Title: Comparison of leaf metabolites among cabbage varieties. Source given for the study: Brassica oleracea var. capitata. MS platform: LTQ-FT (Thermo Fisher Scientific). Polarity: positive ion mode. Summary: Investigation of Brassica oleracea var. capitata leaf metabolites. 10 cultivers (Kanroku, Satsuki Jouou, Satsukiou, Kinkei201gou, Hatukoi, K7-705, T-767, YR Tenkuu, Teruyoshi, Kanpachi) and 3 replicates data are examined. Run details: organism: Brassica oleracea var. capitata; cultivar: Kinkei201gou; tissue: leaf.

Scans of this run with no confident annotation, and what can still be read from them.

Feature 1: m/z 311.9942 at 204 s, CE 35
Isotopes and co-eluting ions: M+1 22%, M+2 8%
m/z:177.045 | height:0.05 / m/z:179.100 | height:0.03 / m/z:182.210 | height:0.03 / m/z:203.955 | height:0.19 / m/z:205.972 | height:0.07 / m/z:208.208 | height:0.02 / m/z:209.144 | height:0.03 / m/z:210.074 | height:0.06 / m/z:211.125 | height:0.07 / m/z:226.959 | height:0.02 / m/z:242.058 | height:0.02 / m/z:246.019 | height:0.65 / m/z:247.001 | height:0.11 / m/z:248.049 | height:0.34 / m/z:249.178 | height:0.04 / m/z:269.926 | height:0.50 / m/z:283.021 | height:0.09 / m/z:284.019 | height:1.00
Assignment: Reads as inorganic or metal-containing ion. A better scan would help confirm this.

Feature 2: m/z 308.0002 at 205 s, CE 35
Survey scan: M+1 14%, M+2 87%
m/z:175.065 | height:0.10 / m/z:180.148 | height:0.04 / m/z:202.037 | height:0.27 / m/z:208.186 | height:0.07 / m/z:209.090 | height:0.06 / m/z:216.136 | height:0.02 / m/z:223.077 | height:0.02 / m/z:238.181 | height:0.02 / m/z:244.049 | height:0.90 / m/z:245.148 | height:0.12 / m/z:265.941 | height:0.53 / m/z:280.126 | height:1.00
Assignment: Reads as inorganic or metal-containing ion. A better scan would help confirm this.

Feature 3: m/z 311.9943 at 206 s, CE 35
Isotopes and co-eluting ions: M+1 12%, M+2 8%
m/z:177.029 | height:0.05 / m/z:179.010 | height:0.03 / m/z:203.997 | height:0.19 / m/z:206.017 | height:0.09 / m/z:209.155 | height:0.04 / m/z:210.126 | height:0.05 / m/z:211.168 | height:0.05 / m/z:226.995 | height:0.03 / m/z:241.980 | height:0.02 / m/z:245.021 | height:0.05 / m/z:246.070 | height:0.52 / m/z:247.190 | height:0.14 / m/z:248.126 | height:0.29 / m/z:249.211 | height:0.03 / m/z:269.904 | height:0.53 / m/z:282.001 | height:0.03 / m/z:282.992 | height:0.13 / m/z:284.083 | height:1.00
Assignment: Reads as inorganic or metal-containing ion. A better scan would help confirm this.

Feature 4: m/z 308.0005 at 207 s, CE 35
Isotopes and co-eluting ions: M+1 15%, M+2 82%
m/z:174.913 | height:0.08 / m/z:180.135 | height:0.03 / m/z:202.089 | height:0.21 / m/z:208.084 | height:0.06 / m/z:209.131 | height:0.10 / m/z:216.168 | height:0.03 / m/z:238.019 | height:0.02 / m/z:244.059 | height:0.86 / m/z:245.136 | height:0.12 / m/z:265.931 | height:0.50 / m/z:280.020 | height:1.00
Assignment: Reads as inorganic or metal-containing ion. A better scan would help confirm this.

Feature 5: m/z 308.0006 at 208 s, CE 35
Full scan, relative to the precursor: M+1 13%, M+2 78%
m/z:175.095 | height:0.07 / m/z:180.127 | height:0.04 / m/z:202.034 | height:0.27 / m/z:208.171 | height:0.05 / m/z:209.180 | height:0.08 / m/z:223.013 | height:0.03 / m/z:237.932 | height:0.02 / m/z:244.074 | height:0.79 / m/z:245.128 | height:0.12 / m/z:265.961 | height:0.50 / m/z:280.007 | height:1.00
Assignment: Reads as inorganic or metal-containing ion. A better scan would help confirm this.

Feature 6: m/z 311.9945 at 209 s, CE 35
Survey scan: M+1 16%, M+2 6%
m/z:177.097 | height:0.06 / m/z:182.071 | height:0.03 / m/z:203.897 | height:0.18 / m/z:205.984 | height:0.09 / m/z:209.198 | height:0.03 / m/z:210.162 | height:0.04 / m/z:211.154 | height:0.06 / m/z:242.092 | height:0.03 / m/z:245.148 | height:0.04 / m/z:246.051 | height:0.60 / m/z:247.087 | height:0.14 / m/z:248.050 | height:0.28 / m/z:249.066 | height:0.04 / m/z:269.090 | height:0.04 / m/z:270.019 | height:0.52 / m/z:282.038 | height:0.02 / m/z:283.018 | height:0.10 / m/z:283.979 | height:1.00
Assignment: Reads as inorganic or metal-containing ion. A better scan would help confirm this.

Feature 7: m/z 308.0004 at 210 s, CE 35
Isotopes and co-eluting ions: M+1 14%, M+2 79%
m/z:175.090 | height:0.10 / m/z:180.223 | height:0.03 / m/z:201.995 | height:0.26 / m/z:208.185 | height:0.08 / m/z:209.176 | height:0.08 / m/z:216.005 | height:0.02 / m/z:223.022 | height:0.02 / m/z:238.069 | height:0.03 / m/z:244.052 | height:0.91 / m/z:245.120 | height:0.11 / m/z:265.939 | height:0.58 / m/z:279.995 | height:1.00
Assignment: Reads as inorganic or metal-containing ion. A better scan would help confirm this.

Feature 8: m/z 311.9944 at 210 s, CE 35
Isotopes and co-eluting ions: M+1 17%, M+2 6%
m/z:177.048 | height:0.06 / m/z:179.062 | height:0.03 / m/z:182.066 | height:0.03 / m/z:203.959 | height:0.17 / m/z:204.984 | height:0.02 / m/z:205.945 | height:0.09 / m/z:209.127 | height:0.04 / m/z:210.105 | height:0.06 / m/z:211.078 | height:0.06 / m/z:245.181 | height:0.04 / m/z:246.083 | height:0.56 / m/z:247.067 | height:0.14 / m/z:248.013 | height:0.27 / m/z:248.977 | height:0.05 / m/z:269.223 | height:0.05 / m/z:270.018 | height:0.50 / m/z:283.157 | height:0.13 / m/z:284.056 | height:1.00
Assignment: Reads as inorganic or metal-containing ion. A better scan would help confirm this.

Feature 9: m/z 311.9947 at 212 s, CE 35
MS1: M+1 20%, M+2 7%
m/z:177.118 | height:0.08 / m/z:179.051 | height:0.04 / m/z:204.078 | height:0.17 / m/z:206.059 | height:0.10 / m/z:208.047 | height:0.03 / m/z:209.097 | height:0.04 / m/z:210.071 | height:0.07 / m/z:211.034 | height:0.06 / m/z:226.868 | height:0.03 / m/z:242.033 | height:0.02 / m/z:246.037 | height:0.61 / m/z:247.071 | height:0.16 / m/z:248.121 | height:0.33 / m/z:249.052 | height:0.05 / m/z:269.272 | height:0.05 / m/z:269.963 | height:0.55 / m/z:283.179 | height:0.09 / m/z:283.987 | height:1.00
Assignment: Reads as inorganic or metal-containing ion. A better scan would help confirm this.

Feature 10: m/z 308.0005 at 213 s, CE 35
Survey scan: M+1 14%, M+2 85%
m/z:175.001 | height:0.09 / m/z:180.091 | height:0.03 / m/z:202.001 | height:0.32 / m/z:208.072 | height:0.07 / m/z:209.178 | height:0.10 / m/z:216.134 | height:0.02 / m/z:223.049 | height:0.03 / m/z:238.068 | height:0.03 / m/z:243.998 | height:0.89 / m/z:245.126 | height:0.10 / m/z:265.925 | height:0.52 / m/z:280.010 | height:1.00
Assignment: Reads as inorganic or metal-containing ion. A better scan would help confirm this.

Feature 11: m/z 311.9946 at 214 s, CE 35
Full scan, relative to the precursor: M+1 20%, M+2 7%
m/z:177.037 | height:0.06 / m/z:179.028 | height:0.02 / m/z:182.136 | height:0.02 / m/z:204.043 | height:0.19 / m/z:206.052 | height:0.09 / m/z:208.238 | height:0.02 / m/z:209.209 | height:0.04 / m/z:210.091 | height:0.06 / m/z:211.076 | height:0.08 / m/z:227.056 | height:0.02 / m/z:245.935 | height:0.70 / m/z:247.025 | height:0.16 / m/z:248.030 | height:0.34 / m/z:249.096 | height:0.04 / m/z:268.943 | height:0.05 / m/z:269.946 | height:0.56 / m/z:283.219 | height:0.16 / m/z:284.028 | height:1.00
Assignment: Reads as inorganic or metal-containing ion. A better scan would help confirm this.

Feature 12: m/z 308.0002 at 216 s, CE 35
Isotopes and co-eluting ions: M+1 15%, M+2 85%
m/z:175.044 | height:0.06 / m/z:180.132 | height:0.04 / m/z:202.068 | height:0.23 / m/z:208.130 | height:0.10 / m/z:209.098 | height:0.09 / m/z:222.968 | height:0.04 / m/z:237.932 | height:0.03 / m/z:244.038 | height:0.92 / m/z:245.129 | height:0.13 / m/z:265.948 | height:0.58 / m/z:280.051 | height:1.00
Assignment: Reads as inorganic or metal-containing ion. A better scan would help confirm this.

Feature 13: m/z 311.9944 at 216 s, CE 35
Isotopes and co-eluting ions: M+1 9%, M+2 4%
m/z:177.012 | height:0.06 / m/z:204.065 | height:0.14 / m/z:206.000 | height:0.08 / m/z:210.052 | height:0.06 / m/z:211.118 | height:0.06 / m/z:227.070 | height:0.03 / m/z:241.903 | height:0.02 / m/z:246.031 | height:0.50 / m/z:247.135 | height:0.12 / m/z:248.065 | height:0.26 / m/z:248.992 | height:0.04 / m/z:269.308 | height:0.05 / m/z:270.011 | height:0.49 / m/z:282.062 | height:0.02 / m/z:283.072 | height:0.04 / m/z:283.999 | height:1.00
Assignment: Reads as metal adduct ion. A better scan would help confirm this.

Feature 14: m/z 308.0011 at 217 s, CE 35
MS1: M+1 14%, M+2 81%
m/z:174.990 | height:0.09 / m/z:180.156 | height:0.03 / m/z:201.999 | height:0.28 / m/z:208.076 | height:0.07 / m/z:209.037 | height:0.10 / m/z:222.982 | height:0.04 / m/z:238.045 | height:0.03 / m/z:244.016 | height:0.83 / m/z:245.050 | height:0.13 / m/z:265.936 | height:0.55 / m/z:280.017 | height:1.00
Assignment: Reads as inorganic or metal-containing ion. A better scan would help confirm this.

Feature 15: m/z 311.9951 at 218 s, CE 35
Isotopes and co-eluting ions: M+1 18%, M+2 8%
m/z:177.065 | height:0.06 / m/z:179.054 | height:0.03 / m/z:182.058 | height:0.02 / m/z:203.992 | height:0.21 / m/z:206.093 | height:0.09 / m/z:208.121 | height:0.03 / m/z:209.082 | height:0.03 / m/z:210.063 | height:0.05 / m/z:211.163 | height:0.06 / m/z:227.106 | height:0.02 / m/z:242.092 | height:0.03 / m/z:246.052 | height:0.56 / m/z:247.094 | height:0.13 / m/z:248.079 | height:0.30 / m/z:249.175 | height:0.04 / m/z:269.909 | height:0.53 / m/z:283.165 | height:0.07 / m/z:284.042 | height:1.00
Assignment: Reads as inorganic or metal-containing ion. A better scan would help confirm this.

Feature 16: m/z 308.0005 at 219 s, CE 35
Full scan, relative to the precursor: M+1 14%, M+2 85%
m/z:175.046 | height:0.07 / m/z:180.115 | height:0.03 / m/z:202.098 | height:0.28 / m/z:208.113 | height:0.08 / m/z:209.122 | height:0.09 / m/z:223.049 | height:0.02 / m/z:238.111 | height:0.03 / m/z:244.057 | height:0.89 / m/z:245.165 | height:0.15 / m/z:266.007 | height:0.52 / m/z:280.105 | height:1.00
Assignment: Reads as inorganic or metal-containing ion. A better scan would help confirm this.

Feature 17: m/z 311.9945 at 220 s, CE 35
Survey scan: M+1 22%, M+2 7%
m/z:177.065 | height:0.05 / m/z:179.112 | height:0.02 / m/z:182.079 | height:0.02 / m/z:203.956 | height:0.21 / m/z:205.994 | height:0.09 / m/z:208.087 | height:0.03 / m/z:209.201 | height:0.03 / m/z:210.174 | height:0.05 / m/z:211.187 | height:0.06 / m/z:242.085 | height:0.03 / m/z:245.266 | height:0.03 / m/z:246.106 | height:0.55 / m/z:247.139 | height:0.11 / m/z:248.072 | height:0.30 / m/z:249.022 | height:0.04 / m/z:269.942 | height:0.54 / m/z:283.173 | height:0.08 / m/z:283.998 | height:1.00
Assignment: Reads as metal adduct ion. A better scan would help confirm this.

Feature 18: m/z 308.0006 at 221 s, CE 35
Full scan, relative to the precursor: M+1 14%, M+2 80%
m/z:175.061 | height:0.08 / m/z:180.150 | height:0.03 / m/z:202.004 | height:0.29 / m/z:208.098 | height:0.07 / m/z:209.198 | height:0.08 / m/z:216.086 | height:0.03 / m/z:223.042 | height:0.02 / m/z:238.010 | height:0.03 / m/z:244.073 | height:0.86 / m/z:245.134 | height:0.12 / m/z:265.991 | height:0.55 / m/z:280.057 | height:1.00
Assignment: Reads as inorganic or metal-containing ion. A better scan would help confirm this.

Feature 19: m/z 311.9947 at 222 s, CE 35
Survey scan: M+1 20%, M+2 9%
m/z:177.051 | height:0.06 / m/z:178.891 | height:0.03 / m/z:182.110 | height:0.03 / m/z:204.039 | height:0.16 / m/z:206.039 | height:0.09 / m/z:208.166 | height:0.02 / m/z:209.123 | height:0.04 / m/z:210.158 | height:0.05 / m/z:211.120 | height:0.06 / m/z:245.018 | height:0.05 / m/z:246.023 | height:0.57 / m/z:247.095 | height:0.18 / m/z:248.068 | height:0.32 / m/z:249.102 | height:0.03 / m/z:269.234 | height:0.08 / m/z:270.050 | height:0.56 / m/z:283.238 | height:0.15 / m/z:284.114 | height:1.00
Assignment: Reads as metal adduct ion. A better scan would help confirm this.

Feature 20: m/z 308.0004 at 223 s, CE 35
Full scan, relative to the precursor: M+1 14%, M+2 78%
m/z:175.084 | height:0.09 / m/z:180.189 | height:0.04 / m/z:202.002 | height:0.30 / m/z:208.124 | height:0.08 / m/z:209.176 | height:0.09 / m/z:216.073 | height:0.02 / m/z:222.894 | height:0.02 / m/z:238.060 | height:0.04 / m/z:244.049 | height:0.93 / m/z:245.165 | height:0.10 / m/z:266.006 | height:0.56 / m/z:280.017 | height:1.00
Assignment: Reads as inorganic or metal-containing ion. A better scan would help confirm this.

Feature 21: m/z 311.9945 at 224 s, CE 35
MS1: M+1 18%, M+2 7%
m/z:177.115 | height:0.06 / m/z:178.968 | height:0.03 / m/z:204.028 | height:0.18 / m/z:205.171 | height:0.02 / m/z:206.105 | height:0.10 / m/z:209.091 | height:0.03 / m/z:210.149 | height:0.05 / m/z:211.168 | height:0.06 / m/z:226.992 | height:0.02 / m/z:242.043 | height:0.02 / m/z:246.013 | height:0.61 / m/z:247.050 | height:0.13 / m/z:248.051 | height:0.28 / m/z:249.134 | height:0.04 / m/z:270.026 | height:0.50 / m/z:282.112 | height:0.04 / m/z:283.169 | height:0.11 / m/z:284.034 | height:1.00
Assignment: Reads as inorganic or metal-containing ion. A better scan would help confirm this.

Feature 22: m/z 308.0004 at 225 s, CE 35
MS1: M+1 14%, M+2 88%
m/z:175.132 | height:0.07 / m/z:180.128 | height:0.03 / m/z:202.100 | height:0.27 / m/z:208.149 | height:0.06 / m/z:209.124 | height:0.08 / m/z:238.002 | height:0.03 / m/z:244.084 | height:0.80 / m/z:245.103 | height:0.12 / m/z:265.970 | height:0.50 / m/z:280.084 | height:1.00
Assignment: Reads as inorganic or metal-containing ion. A better scan would help confirm this.

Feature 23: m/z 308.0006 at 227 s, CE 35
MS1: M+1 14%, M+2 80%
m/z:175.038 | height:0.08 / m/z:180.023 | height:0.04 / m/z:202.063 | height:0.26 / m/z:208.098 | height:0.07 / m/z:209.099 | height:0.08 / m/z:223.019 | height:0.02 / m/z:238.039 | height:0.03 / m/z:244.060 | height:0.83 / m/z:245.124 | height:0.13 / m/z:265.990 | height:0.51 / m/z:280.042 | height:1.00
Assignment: Reads as inorganic or metal-containing ion. A better scan would help confirm this.

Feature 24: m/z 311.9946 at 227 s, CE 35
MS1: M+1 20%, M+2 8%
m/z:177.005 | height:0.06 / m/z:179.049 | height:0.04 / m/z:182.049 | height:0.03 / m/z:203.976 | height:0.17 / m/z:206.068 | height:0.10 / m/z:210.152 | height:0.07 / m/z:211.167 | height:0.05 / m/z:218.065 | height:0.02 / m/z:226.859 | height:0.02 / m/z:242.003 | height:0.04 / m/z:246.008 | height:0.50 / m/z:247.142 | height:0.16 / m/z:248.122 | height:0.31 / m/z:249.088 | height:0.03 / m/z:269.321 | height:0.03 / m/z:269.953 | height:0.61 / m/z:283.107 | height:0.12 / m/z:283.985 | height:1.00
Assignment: Reads as inorganic or metal-containing ion. A better scan would help confirm this.

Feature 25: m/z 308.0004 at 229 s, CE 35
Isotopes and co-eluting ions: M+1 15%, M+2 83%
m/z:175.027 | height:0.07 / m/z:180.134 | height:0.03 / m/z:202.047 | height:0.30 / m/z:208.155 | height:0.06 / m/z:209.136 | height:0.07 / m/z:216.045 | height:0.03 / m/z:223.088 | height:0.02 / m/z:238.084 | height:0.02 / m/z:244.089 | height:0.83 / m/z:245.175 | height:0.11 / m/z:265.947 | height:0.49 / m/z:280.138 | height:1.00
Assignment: Reads as inorganic or metal-containing ion. A better scan would help confirm this.
